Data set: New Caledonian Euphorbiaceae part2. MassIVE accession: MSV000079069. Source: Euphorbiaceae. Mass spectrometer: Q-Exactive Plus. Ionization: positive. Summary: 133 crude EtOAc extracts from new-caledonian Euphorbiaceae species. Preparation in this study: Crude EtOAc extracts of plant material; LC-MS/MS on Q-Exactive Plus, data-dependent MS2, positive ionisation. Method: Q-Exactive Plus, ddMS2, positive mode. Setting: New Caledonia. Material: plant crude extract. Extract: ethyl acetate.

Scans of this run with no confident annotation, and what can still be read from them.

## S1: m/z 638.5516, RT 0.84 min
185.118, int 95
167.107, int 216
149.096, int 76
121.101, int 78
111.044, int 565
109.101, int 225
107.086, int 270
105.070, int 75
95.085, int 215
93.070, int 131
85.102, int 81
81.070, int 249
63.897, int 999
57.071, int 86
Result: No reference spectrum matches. Formula: undetermined. By mass alone: 109.101 C8H13+, 107.086 C8H11+, 105.070 C8H9+, 95.085 C7H11+, 93.070 C7H9+, 85.102 C6H13+, 81.070 C6H9+, 57.071 C4H9+.

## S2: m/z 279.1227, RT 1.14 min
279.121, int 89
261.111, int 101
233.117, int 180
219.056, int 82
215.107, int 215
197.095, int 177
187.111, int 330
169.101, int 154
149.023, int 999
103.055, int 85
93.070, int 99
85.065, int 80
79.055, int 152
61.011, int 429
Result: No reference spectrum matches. Formula: undetermined. By mass alone: 169.101 C13H13+, 103.055 C8H7+, 93.070 C7H9+, 85.065 C5H9O+, 79.055 C6H7+.

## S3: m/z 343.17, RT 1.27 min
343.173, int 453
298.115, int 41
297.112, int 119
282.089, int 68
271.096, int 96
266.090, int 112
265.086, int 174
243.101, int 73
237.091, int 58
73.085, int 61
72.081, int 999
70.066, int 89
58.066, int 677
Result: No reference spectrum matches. Formula: undetermined. By mass alone: 72.081 C4H10N+, 70.066 C4H8N+, 58.066 C3H8N+.

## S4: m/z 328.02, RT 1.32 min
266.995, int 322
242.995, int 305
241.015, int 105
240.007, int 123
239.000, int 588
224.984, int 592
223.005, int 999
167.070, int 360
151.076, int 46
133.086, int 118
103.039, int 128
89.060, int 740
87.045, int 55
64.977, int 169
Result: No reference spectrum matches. Formula: undetermined. By mass alone: 103.039 C4H7O3+, 89.060 C4H9O2+, 87.045 C4H7O2+. Commonly read as 89.060 (polyethylene glycol unit), though other structures fit.

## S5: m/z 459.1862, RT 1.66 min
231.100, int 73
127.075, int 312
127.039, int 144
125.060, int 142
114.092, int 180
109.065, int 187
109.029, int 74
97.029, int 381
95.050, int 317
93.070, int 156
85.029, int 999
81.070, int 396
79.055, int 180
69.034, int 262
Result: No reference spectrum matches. Formula: undetermined. By mass alone: 109.029 C6H5O2+, 97.029 C5H5O2+, 95.050 C6H7O+, 93.070 C7H9+, 85.029 C4H5O2+, 81.070 C6H9+, 79.055 C6H7+, 69.034 C4H5O+.

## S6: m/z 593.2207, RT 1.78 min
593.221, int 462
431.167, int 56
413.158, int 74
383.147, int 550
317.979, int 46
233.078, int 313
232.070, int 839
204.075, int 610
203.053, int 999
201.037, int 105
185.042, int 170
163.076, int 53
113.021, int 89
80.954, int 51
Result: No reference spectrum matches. Formula: undetermined.

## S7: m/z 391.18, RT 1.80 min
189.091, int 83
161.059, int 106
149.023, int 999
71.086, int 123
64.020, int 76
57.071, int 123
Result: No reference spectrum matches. Formula: undetermined. By mass alone: 71.086 C5H11+, 57.071 C4H9+.

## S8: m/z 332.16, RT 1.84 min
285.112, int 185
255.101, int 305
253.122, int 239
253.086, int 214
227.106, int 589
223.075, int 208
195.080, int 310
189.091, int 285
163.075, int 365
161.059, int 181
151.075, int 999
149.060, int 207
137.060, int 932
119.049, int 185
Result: Likely calcium adduct ion: CaC11H29N2O5Na+. Confidence 0.57.

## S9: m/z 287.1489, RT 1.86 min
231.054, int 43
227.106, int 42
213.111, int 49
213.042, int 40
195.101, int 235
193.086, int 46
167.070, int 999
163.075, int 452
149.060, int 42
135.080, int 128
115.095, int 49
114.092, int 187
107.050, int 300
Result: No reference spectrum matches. Formula: undetermined. By mass alone: 114.092 C6H12NO+, 107.050 C7H7O+.

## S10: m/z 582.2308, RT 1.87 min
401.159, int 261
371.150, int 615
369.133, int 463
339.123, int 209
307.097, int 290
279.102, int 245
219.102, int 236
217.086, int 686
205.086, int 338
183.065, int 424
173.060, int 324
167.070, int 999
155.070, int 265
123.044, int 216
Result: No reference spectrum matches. Formula: undetermined.

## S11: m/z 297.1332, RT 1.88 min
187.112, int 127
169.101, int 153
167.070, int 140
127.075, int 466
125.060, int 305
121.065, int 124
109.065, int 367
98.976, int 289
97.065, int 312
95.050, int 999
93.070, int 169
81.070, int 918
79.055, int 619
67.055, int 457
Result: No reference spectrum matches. Formula: undetermined. By mass alone: 109.065 C7H9O+, 97.065 C6H9O+, 95.050 C6H7O+, 93.070 C7H9+, 81.070 C6H9+, 79.055 C6H7+, 67.055 C5H7+.

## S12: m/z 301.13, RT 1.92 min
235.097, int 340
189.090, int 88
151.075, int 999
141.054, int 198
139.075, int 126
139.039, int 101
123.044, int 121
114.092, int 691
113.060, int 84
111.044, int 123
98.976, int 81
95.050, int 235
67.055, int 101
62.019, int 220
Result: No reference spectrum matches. Formula: undetermined. By mass alone: 113.060 C6H9O2+, 111.044 C6H7O2+, 95.050 C6H7O+, 67.055 C5H7+.

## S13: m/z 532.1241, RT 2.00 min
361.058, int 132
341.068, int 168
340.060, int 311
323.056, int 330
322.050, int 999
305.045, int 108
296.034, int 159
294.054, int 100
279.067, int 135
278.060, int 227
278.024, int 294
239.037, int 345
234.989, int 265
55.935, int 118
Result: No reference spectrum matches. Formula: undetermined.

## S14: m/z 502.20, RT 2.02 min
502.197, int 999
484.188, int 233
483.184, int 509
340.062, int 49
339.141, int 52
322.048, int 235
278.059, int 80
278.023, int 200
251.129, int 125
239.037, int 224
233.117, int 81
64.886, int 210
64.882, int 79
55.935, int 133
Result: Tentative composition C21H34NaO12+. The selected precursor is its M+1 isotope peak. Confidence 0.58.

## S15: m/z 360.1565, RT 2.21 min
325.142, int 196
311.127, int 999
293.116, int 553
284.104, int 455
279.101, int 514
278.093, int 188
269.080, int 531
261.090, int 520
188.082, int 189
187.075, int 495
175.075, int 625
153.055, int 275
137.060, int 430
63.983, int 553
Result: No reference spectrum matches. Formula: undetermined. By mass alone: 153.055 C8H9O3+.

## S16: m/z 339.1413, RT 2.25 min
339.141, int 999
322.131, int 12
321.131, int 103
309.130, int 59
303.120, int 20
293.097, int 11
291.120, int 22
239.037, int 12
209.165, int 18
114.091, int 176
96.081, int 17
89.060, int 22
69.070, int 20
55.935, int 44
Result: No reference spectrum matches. Formula: undetermined. By mass alone: 96.081 C6H10N+, 89.060 C4H9O2+, 69.070 C5H9+.

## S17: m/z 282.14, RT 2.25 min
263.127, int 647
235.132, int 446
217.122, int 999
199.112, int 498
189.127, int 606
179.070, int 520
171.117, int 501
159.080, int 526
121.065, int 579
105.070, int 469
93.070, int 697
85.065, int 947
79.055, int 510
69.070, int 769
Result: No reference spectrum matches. Formula: undetermined. By mass alone: 79.055 C6H7+, 69.070 C5H9+.

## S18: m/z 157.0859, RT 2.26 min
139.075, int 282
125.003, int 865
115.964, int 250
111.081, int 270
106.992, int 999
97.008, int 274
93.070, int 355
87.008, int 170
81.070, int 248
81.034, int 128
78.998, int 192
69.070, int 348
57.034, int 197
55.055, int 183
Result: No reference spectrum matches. Formula: undetermined. By mass alone: 111.081 C7H11O+, 93.070 C7H9+, 87.008 C3H3O3+, 81.070 C6H9+, 81.034 C5H5O+, 69.070 C5H9+, 57.034 C3H5O+, 55.055 C4H7+.

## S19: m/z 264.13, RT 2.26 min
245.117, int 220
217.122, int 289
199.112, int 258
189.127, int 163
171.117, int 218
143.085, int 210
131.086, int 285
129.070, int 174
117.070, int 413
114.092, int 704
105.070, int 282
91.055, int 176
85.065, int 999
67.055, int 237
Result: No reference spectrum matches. Formula: undetermined.

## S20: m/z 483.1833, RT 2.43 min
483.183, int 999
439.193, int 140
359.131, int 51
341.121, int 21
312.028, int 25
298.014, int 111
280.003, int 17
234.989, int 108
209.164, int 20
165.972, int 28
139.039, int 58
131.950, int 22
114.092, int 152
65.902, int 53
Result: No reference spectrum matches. Formula: undetermined. By mass alone: 114.092 C6H12NO+.

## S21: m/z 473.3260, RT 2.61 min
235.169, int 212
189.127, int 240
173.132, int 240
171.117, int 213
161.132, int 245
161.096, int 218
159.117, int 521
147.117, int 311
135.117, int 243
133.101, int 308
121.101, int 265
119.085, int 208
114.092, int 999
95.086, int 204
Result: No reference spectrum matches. Formula: undetermined. By mass alone: 171.117 C13H15+, 119.085 C9H11+, 95.086 C7H11+.

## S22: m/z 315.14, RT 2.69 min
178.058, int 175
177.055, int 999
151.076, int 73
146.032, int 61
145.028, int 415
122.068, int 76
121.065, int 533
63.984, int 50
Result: Tentative composition C18H20NO4+. The selected precursor is its M+1 isotope peak. Confidence 0.73.

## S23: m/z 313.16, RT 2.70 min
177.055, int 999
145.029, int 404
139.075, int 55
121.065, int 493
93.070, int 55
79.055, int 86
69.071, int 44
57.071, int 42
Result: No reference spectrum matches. Formula: undetermined. By mass alone: 121.065 C8H9O+, 93.070 C7H9+, 79.055 C6H7+.

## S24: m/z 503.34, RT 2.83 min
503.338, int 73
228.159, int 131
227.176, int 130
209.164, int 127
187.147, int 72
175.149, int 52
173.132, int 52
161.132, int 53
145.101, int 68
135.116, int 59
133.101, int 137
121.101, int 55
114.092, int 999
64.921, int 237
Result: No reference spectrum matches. Formula: undetermined.

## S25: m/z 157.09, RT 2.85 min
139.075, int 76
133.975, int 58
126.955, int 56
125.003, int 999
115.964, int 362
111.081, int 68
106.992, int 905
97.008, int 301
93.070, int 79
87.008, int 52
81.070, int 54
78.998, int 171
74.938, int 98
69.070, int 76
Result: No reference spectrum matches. Formula: undetermined.

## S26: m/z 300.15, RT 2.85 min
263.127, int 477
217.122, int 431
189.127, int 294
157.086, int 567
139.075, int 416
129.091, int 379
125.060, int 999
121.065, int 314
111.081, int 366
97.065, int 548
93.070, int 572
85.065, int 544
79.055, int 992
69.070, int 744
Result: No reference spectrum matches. Formula: undetermined. By mass alone: 97.065 C6H9O+, 93.070 C7H9+, 85.065 C5H9O+, 79.055 C6H7+, 69.070 C5H9+.

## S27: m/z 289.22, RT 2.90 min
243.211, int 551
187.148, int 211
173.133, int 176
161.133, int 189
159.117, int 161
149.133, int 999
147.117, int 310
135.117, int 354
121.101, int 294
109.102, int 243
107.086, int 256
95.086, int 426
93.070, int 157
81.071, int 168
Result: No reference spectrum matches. Formula: undetermined. By mass alone: 81.071 C6H9+.

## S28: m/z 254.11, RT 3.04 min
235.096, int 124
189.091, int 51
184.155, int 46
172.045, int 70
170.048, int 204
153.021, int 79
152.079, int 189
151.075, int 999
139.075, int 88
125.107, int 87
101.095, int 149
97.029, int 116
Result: C13H17O5+; most likely C13H16O5 as [M+H]+. No structure assigned. The selected precursor is its M+1 isotope peak. Confidence 0.78.

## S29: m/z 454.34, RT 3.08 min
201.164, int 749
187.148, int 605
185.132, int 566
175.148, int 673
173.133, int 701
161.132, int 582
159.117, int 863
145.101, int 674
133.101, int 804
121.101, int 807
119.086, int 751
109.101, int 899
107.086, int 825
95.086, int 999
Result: Composition C30H45O3+; not identified further. The selected precursor is its M+1 isotope peak. Confidence 0.95.
